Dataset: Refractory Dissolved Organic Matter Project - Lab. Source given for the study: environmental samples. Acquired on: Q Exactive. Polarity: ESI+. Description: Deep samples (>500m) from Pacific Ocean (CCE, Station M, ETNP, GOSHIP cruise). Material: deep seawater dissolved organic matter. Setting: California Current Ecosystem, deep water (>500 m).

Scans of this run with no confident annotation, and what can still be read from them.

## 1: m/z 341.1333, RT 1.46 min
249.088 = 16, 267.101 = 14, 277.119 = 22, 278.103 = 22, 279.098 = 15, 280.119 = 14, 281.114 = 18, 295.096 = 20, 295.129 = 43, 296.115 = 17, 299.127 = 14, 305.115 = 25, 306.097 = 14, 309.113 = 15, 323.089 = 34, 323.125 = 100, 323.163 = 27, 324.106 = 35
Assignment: Neutral losses: NH3 to 324.106.

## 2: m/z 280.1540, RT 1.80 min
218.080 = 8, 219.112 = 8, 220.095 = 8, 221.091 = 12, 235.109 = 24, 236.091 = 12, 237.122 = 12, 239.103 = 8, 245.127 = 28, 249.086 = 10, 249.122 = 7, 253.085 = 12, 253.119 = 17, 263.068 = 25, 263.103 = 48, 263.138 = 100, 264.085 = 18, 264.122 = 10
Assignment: Reads as metal adduct ion.

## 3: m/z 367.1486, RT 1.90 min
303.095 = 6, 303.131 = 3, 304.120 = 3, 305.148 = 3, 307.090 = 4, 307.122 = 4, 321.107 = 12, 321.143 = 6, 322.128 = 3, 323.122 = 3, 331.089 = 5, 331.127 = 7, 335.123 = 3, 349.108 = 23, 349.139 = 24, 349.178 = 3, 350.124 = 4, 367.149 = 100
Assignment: Neutral losses: 2 H2O to 331.127, CH3NO to 322.128, CH2O2 to 321.143, C2H6O to 321.107.

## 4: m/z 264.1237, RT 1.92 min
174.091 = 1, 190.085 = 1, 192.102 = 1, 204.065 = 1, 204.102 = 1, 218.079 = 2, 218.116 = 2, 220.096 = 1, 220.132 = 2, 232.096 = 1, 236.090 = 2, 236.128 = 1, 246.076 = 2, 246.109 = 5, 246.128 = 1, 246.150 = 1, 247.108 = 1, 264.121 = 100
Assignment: Neutral losses: CO to 236.128, CH4O to 232.096, C2H4O2 to 204.102.

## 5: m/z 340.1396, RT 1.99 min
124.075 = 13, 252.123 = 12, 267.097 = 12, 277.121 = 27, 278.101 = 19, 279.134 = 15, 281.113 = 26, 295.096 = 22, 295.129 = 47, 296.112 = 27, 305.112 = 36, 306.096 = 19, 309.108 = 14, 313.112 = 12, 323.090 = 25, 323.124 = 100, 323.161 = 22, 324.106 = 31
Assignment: Small ions: 124.075 C7H10NO+.

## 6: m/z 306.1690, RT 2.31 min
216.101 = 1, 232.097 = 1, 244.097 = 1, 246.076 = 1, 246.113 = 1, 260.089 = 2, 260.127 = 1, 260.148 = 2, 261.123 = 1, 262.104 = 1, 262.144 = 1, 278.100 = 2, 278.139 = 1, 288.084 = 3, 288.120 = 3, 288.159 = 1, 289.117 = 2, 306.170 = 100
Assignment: Neutral losses: H2O to 288.159, C2H6O to 260.127.

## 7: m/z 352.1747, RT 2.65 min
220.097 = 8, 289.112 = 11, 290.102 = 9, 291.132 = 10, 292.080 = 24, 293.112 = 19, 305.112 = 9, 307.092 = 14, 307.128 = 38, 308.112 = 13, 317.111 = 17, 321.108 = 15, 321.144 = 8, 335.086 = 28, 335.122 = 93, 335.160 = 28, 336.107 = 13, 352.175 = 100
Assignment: Reads as metal adduct ion. This scan alone may not settle the call.

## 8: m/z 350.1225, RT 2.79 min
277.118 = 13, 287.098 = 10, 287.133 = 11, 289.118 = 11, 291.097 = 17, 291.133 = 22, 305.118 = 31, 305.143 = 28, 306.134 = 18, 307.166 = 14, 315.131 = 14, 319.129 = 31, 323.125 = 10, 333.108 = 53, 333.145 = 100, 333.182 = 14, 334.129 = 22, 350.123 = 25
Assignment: Reads as metal adduct ion.

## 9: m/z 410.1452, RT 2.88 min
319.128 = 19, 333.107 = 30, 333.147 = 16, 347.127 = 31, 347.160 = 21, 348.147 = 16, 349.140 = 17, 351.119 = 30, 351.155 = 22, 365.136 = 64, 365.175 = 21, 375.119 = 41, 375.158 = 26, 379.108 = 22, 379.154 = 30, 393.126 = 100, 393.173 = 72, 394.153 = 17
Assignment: Not annotated.

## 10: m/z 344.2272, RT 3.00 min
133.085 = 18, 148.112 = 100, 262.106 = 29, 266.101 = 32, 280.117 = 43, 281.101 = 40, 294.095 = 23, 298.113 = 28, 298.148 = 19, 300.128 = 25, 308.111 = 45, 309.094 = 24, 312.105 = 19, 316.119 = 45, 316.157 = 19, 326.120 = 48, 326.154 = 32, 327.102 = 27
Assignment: Ion formula C14H34NO8+; adduct and structure open. This scan alone may not settle the call.

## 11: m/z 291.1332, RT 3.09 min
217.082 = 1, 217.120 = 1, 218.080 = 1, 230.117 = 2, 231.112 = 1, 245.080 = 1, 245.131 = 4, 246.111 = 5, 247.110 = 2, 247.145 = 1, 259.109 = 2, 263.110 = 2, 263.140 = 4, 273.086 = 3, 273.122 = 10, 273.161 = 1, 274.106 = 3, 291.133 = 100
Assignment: Ion formula C15H19N2O4+; adduct and structure open.

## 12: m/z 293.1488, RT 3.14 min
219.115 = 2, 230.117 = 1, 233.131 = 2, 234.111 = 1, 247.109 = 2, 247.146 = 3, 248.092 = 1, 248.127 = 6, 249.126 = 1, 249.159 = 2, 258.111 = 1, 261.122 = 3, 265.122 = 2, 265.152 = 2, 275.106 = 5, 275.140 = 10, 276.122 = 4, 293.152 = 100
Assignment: Neutral losses: NH3 to 276.122, CH4O to 261.122, CO2 to 249.159, CH3NO to 248.127.

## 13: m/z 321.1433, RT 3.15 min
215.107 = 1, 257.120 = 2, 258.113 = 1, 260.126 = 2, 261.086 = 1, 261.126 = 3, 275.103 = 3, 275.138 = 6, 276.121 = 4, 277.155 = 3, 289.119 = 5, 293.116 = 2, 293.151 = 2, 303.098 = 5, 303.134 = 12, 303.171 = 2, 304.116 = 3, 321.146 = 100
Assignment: Neutral losses: NH3 to 304.116, CH3NO to 276.121, CH2O2 to 275.138.

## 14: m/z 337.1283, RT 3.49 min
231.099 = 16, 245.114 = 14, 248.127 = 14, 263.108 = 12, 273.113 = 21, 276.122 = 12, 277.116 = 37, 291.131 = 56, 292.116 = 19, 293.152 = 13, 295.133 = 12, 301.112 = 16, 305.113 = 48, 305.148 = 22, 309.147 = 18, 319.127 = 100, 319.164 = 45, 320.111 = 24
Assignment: Reads as metal adduct ion.

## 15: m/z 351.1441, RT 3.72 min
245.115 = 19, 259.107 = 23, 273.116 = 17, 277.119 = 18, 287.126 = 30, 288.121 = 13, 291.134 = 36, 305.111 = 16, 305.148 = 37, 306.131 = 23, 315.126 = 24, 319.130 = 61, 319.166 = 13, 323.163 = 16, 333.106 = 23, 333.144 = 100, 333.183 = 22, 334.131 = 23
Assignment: Ion formula probably C18H23O7+. This scan alone may not settle the call.
